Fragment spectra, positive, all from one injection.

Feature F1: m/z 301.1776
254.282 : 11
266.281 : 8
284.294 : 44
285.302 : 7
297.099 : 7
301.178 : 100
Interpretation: Tentative composition C17H26NaO3+. Eluted at 6.4 min.

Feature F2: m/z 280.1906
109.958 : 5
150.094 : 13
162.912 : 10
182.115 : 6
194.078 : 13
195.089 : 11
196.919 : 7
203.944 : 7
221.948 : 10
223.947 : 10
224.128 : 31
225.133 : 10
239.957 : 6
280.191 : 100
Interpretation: The ion is C16H26NO3+. Eluted at 6.8 min.

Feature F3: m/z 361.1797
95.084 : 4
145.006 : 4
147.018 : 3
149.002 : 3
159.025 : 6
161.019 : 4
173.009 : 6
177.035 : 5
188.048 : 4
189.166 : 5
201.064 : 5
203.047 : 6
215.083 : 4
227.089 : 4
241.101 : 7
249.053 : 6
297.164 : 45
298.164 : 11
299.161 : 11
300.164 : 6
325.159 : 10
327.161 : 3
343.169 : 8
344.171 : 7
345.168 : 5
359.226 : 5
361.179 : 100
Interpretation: Candidate ion formulas, none certain: C16H29N2O5S+, score 0.22. Neutral losses: H2O to 343.169, 2 H2O to 325.159, CH2O2 + H2O to 297.164. Eluted at 7.4 min.

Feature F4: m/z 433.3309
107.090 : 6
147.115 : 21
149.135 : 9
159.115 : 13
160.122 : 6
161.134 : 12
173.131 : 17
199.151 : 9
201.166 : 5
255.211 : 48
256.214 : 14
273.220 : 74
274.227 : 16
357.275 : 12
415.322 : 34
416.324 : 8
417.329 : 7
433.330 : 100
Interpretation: The ion is C27H45O4+. A better scan would help confirm this. Eluted at 7.6 min.

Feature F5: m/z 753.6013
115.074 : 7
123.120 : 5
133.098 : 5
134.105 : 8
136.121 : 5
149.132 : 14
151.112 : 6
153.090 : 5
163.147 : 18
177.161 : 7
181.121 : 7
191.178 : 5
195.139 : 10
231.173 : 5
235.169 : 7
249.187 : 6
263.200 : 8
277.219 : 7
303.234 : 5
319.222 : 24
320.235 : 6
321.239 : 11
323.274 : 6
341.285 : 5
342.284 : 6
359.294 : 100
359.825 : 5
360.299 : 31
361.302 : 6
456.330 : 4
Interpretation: Fragments with one fitting formula: 163.147 C12H19+, 151.112 C10H15O+, 149.132 C11H17+. Eluted at 7.8 min.

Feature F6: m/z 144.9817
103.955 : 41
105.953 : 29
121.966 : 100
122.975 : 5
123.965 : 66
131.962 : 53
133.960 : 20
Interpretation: Reads as inorganic or metal-containing ion. Confidence 0.80. Eluted at 8.2 min.

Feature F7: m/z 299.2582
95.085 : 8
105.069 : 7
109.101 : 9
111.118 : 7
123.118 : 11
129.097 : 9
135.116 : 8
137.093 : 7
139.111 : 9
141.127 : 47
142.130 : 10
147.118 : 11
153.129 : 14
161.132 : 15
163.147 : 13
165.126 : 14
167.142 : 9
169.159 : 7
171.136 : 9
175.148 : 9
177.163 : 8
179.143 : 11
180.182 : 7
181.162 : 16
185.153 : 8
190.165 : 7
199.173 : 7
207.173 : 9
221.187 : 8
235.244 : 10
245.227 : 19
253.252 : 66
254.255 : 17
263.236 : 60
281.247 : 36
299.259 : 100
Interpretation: Ion C18H35O3+, likely [M+H]+ of C18H34O3; structure open. Confidence 0.83. Eluted at 8.4 min.
Peak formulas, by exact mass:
m/z 95.085 C7H11+
m/z 109.101 C8H13+
m/z 135.116 C10H15+
m/z 139.111 C9H15O+
m/z 141.127 C9H17O+
m/z 161.132 C12H17+
m/z 167.142 C11H19O+
m/z 169.159 C11H21O+
m/z 185.153 C11H21O2+
m/z 245.227 C18H29+ (loss of 3 H2O)
m/z 253.252 C17H33O+ (loss of CH2O2)
m/z 263.236 C18H31O+ (loss of 2 H2O)
m/z 281.247 C18H33O2+ (loss of H2O)
m/z 299.259 C18H35O3+ (precursor)
Ranked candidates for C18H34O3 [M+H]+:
10-Oxooctadecanoic acid, CCCCCCCCC(=O)CCCCCCCCC(=O)O (22%)
FA 18:1+1O, CCCCCCCCC1OC1CCCCCCCC(=O)O (5%)
not listed (73%)

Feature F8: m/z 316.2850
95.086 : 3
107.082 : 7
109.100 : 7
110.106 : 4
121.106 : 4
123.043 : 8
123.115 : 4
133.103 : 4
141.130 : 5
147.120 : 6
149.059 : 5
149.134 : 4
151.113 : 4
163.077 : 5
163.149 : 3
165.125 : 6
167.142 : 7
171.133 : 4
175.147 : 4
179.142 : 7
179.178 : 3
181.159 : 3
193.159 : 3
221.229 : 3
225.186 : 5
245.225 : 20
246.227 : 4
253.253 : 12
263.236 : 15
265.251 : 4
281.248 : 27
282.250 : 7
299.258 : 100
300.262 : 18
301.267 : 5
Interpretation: Tentative composition C18H38NO3+. This ion alone may not settle the call. Confidence 0.81. Eluted at 8.4 min.
Peak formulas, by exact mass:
m/z 167.142 C11H19O+
m/z 245.225 C18H29+ (loss of H9NO3)
m/z 253.253 C17H33O+ (loss of CH5NO2)
m/z 263.236 C18H31O+ (loss of 2 H2O + NH3)
m/z 281.248 C18H33O2+ (loss of H2O + NH3)
m/z 299.258 C18H35O3+ (loss of NH3)

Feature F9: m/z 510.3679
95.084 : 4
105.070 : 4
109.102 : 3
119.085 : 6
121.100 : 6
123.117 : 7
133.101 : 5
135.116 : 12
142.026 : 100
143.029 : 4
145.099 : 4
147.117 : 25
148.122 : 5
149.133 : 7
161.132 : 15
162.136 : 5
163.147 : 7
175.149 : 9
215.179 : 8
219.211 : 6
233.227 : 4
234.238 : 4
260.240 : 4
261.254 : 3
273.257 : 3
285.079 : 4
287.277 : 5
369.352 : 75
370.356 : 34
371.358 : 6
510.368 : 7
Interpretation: Tentatively CC(C)CCCC(C)C1CCC2C3CC=C4CC(OP(=O)(O)OCCN)CCC4(C)C3CCC12C (C29H52NO4P, [M+H]+). Class: Steroids and steroid derivatives. Confidence 0.56. Eluted at 8.8 min.
Peak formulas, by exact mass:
m/z 105.070 C8H9+
m/z 119.085 C9H11+
m/z 123.117 C9H15+
m/z 133.101 C10H13+
m/z 142.026 C2H9NO4P+
m/z 147.117 C11H15+
m/z 149.133 C11H17+
m/z 161.132 C12H17+
m/z 163.147 C12H19+
m/z 215.179 C16H23+
m/z 219.211 C16H27+
m/z 233.227 C17H29+
m/z 369.352 C27H45+
m/z 510.368 C29H53NO4P+ (precursor)
Ranked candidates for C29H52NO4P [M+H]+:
CC(C)CCCC(C)C1CCC2C3CC=C4CC(OP(=O)(O)OCCN)CCC4(C)C3CCC12C (56%)
CC(C)CCCC(C)C1CCC2C3CC=C4CC(NCCOP(=O)(O)O)CCC4(C)C3CCC12C (in silico) (4%)
not listed (40%)

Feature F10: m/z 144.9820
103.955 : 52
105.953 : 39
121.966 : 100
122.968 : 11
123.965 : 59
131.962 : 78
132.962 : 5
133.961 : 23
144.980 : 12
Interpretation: Reads as inorganic or metal-containing ion. Confidence 0.80. Eluted at 9.1 min.

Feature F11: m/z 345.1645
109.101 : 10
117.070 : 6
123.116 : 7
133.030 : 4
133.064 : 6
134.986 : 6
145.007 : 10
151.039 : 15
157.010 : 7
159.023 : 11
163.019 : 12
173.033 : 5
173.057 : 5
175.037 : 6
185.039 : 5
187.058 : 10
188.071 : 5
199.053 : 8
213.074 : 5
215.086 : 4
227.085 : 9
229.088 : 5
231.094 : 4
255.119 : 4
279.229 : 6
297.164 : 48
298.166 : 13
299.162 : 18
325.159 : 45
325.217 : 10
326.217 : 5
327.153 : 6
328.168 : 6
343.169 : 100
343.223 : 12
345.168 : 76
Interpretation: Neutral losses: HF to 325.159. Fragments with one fitting formula: 123.116 C9H15+, 117.070 C9H9+, 109.101 C8H13+. Eluted at 9.5 min.

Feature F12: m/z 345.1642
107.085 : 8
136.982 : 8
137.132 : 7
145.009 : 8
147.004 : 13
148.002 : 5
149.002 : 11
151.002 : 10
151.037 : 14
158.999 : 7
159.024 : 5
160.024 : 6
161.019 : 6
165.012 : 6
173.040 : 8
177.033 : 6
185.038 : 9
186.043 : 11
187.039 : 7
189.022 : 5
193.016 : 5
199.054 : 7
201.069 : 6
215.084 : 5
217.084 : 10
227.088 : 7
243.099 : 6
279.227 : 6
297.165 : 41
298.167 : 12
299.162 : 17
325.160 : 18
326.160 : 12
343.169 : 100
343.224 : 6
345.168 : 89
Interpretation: Fragments with one fitting formula: 137.132 C10H17+, 107.085 C8H11+. Eluted at 9.5 min.

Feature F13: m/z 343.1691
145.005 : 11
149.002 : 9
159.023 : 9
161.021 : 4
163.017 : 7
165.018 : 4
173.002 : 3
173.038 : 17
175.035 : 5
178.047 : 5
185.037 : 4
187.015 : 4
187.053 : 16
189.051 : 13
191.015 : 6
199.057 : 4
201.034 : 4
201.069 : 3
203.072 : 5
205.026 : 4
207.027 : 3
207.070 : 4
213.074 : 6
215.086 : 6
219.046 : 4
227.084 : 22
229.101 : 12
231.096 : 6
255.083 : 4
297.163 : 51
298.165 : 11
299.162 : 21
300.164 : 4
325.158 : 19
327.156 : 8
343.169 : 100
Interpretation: Neutral losses: H2O to 325.158, CH2O2 to 297.163. Eluted at 9.6 min.

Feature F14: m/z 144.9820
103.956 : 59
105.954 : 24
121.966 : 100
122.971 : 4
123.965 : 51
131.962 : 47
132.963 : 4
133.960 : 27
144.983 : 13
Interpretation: Reads as inorganic or metal-containing ion. Confidence 0.80. Eluted at 9.6 min.

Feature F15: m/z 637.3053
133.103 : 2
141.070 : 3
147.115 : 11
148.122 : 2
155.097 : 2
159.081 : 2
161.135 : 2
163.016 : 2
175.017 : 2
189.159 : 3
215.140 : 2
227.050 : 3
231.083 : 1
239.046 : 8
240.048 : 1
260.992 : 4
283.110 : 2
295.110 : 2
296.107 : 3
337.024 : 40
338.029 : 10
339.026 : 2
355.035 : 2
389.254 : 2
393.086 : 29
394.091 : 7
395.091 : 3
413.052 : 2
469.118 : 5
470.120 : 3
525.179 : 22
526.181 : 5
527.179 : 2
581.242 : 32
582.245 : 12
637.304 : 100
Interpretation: Tentative composition C33H51O8P2+. Confidence 0.58. Eluted at 9.8 min.
Peak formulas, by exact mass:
m/z 141.070 C11H9+
m/z 159.081 C11H11O+
m/z 163.016 C5H8O4P+
m/z 239.046 C11H12O4P+
m/z 260.992 C5H11O8P2+
m/z 283.110 C14H20O4P+
m/z 337.024 C11H15O8P2+
m/z 393.086 C15H23O8P2+
m/z 469.118 C21H27O8P2+
m/z 525.179 C25H35O8P2+
m/z 581.242 C29H43O8P2+ (loss of C4H8)
m/z 637.304 C33H51O8P2+ (precursor)
Ranked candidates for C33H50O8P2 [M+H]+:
CC(C)(C)c1ccc(OP2(=O)OCC3(CO2)COP(=O)(Oc2ccc(C(C)(C)C)cc2C(C)(C)C)OC3)c(C(C)(C)C)c1 (47%)
not listed (53%)

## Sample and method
Species: Homo sapiens
Acquired on: maXis
Study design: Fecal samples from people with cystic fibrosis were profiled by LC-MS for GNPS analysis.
Sample metadata: clinical group: cystic fibrosis; material: feces
Title: CF Fecal study
Repository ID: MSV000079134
